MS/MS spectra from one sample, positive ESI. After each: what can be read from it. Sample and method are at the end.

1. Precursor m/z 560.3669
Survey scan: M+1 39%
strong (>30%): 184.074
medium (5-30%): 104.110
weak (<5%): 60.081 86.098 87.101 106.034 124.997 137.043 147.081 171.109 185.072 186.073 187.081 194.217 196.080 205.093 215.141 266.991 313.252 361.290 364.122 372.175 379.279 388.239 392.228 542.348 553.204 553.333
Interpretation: Tentative formulas, best first: C27H56NNaO7P+ (56% of fragment height). Retention time: 2.7 min.

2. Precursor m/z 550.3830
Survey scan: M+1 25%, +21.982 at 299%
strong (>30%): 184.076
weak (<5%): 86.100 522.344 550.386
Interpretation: Tentative composition C28H57NO7P+. Retention time: 2.8 min.

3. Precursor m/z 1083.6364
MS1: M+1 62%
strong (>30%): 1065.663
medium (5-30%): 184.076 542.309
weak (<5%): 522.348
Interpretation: The ion is C56H97N2O14P2+. This ion alone may not settle the call. Retention time: 2.8 min.

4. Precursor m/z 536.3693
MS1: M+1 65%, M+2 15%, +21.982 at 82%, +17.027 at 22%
strong (>30%): 184.074 [C5H15NO4P+]
medium (5-30%): 281.052 415.038
weak (<5%): 85.030 86.100 104.112 125.004 147.064 221.087 326.964 341.014 503.104 518.347
Interpretation: C27H55NO7P+; most likely C27H54NO7P as [M+H]+. No structure assigned. Likely class: Glycerophospholipids. Retention time: 2.7 min.

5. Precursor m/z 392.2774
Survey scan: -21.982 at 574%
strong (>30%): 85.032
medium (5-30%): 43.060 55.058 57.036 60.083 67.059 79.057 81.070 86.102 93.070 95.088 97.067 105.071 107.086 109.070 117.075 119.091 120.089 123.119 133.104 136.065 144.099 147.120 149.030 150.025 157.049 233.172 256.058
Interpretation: The ion is C21H39NNaO4+. This ion alone may not settle the call. Some main peaks are unassigned, so the spectrum may be mixed. Retention time: 2.7 min.

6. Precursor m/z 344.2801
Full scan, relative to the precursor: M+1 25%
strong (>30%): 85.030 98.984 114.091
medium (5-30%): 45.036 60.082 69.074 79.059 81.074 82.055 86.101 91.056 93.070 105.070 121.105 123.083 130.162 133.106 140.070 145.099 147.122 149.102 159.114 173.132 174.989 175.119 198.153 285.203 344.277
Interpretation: Low-mass fragments fit 85.030 C4H5O2+, 60.082 C3H10N+. Often a marker: 85.030 (the acylcarnitine marker); isomers are possible. Retention time: 2.7 min.

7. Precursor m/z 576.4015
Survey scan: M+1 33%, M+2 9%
strong (>30%): 184.073 [C5H15NO4P+]
medium (5-30%): 576.396
weak (<5%): 86.100 558.378
Interpretation: Likely the lipid LPC 22:2 or its isomer PC O-22:2 (C30H58NO7P, [M+H]+). Retention time: 2.7 min.

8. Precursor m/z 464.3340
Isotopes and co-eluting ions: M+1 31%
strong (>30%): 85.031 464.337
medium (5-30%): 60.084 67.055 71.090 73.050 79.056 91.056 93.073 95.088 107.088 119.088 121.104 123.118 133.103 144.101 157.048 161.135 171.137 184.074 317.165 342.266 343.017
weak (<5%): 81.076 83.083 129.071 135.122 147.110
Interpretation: Low-mass fragments fit 161.135 C12H17+, 133.103 C10H13+, 129.071 C10H9+, 121.104 C9H13+, 107.088 C8H11+, 79.056 C6H7+, 67.055 C5H7+. Retention time: 2.8 min.

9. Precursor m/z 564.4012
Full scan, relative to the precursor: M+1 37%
strong (>30%): 184.073 [C5H15NO4P+] 498.373 [C28H53NO4P+ (loss of CH6O3)]
medium (5-30%): 453.337 [C23H50O6P+]
weak (<5%): 86.097 89.070 95.086 124.997 125.120 131.045 154.040 171.135 173.128 185.076 336.221 413.184 417.308 424.188 435.337 437.150 440.536 453.450 481.318 498.188 520.213 528.247 536.254 546.380 547.316
Interpretation: Likely the lipid PC O-21:1 (C29H58NO7P, [M+H]+). Retention time: 2.7 min.

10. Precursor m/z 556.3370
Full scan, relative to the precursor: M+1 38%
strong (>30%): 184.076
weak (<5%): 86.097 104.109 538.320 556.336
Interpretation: Tentatively the lipid LPC 21:5 (C29H50NO7P, [M+H]+). This scan alone may not settle the call. Retention time: 2.7 min.

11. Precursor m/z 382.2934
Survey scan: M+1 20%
strong (>30%): 85.030 [C4H5O2+]
medium (5-30%): 59.052 60.087 69.075 83.059 97.099 99.046 [C5H7O2+] 101.063 109.102 [C8H13+] 111.118 [C8H15+] 114.090 115.077 [C6H11O2+] 123.117 [C9H15+] 136.061 [C4H10NO4+] 139.119 154.089 [C8H12NO2+] 166.072 170.149 182.081 [C9H12NO3+] 193.175 198.146 203.180 [C15H23+] 207.076 211.109 241.133 255.159 [C14H23O4+] 315.195 374.311
Interpretation: Tentative composition C22H40NO4+. Retention time: 2.7 min.

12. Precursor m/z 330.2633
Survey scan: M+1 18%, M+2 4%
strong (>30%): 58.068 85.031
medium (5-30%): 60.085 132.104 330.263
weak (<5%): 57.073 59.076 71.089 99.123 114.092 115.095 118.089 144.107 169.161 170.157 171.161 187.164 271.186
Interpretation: Tentative composition C18H36NO4+. The call may need more than this one scan. Some main peaks are unassigned, so the spectrum may be mixed. Retention time: 2.8 min.

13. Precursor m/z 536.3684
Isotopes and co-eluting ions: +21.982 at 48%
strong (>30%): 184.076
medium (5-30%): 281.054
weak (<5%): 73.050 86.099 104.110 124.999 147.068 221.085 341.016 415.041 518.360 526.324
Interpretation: C27H55NO7P+; most likely C27H54NO7P as [M+H]+. No structure assigned. Likely class: Glycerophospholipids. Retention time: 2.7 min.

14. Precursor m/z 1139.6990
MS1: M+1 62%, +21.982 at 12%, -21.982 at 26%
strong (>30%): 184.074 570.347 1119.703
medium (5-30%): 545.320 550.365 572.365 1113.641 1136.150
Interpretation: The ion is C60H105N2O14P2+. This ion alone may not settle the call. Retention time: 2.7 min.

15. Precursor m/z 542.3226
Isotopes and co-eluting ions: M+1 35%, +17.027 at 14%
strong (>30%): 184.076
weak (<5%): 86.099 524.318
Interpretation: Tentatively the lipid LPC 20:5 or its isomer PC O-20:5 (C28H48NO7P, [M+H]+). This ion alone may not settle the call. Retention time: 2.7 min.

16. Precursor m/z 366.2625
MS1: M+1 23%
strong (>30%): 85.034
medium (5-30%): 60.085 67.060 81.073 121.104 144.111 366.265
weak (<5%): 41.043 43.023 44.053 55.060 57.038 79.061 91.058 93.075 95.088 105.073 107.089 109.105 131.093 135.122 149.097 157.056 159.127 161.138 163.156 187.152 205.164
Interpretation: Tentative composition C21H36NO4+. The call may need more than this one scan. Some main peaks are unassigned, so the spectrum may be mixed. Retention time: 2.7 min.

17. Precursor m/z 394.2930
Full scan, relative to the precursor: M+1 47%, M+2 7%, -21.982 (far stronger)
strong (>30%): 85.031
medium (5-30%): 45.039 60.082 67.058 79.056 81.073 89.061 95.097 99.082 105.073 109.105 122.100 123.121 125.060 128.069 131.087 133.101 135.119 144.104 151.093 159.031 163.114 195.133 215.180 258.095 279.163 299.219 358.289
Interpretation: Tentative composition C23H40NO4+. Retention time: 2.7 min.

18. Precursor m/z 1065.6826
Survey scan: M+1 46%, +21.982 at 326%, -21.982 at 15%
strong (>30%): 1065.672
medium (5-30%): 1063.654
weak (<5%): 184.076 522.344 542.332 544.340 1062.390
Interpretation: The ion is C52H104N2NaO14P2+. This ion alone may not settle the call. Retention time: 2.8 min.

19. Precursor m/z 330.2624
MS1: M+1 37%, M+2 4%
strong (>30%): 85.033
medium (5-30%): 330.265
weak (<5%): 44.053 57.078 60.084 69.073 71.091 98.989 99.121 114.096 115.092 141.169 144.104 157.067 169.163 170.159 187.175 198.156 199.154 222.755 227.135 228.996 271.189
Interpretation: Tentative composition C18H36NO4+. The call may need more than this one scan. Some main peaks are unassigned, so the spectrum may be mixed. Retention time: 2.7 min.

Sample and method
Source: Haliotis discus hannai
Acquired on: ABI Sciex 5600 TripleTOF
Study design: Juvenile Pacific abalone were acclimated at 10 °C or 30 °C for 62 days, then exposed to acute 31 °C heat stress. Hepatopancreas metabolomes were compared before and after heat exposure to study metabolic adaptation to heat.
Method: positive ion mode, HILIC
Material: hepatopancreas
Acclimation: 30 °C for 62 days
Treatment: 31 °C acute heat for 3 hours
Sample metadata: heat exposure: group H exposure to 31°C for 3hours
Study: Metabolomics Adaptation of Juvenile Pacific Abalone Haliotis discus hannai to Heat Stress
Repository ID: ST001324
